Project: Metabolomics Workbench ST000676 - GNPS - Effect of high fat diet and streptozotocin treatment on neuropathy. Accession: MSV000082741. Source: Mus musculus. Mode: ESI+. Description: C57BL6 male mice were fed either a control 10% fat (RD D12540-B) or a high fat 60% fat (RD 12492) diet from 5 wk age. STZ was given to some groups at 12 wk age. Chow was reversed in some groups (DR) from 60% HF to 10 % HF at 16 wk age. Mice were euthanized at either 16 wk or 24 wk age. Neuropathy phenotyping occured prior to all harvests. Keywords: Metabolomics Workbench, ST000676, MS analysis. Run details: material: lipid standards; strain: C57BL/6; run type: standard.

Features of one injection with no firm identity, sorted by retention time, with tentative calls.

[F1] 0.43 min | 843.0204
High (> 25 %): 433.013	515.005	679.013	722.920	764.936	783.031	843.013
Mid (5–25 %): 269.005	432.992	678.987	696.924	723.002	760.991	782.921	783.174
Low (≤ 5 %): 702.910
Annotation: Probably not a sample metabolite as such: salt cluster ion, C20H30O20Na11+. This scan alone may not settle the call. (p = 0.86)

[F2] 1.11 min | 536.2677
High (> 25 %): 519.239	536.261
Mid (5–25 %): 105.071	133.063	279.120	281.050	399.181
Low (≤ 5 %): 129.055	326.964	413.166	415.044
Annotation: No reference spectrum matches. Formula: undetermined. Neutral losses: NH3 to 519.239. By mass alone: 105.071 C8H9+.

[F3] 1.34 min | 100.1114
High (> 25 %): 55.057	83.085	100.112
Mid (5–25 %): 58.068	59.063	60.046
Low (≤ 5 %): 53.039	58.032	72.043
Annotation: Ion formula probably C6H14N+. The call may need more than this one scan.

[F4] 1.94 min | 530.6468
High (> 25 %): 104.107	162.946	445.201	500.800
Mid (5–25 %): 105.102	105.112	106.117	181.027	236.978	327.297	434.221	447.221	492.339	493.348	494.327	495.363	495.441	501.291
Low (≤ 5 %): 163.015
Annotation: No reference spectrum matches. Formula: undetermined. By mass alone: 105.102 C4H13N2O+, 104.107 C5H14NO+.

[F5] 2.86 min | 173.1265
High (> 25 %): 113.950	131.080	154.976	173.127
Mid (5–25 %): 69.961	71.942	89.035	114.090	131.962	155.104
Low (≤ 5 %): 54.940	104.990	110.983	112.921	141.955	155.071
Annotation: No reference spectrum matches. Formula: undetermined. Neutral losses: C3H6 to 131.080. By mass alone: 131.080 C5H11N2O2+.

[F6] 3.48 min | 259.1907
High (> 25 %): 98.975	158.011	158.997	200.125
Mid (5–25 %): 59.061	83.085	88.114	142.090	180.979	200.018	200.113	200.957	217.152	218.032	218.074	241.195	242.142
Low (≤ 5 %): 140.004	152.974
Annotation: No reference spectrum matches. Formula: undetermined. By mass alone: 83.085 C6H11+, 59.061 C2H7N2+.

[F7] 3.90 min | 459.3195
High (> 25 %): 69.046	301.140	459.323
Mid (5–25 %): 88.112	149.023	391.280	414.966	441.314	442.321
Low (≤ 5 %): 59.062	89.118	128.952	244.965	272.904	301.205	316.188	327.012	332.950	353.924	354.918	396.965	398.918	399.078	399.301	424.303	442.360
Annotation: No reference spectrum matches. Formula: undetermined. By mass alone: 88.112 C5H14N+, 69.046 C3H5N2+.

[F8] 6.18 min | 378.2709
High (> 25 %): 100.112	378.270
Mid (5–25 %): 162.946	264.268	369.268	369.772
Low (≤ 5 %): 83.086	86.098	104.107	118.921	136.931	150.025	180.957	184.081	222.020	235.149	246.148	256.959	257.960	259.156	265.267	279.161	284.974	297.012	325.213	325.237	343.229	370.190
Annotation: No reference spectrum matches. Formula: undetermined. By mass alone: 100.112 C6H14N+, 83.086 C6H11+.

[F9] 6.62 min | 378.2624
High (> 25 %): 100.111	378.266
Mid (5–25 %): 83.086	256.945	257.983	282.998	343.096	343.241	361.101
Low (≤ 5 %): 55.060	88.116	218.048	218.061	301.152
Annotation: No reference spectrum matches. Ranked ion formulas (unconfirmed): C22H36NO4+ (score 0.09, explains 32%). By mass alone: 100.111 C6H14N+, 83.086 C6H11+.

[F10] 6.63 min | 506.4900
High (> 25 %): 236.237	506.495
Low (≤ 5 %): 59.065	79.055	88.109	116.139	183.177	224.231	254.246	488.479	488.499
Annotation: Tentatively the lipid Cer 33:1;O2 (C33H65NO3, [M+H-H2O]+). (p = 0.56).
Peaks: 506.495: C33H64NO2+ (precursor) | 488.479: C33H62NO+ (H2O lost) | 254.246: C16H32NO+ | 236.237: C16H30N+

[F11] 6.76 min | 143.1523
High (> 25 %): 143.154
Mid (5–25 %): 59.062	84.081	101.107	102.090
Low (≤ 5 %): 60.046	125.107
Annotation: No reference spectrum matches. Formula: undetermined. By mass alone: 101.107 C5H13N2+.

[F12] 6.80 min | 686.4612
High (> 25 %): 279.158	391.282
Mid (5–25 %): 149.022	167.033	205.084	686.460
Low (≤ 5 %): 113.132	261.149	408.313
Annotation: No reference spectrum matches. Ranked ion formulas (unconfirmed): C40H64NO8+ (score 0.17, explains 94%).

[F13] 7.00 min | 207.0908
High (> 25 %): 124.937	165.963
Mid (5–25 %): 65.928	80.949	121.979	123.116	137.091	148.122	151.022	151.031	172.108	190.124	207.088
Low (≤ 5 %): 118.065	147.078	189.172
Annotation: Probably not a sample metabolite as such: calcium adduct ion, CaC8H18NONa+. (p = 0.67)

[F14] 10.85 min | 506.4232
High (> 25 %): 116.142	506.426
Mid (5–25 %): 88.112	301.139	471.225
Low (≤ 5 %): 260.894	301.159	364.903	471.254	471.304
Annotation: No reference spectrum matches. Ranked ion formulas (unconfirmed): C31H56NO4+ (score 0.17, explains 34%). By mass alone: 116.142 C7H18N+, 88.112 C5H14N+.

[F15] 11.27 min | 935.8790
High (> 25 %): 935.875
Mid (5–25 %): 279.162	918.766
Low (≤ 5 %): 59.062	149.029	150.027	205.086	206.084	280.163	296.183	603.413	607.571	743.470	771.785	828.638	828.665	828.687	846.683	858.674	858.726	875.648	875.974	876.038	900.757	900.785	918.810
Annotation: The ion is C58H115N2O6+. This ion alone may not settle the call.

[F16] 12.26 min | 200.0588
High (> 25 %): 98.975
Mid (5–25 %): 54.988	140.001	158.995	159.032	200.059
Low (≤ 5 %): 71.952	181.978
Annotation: Probably not a sample metabolite as such: calcium adduct ion, CaC7H14NO3+. (p = 0.58)
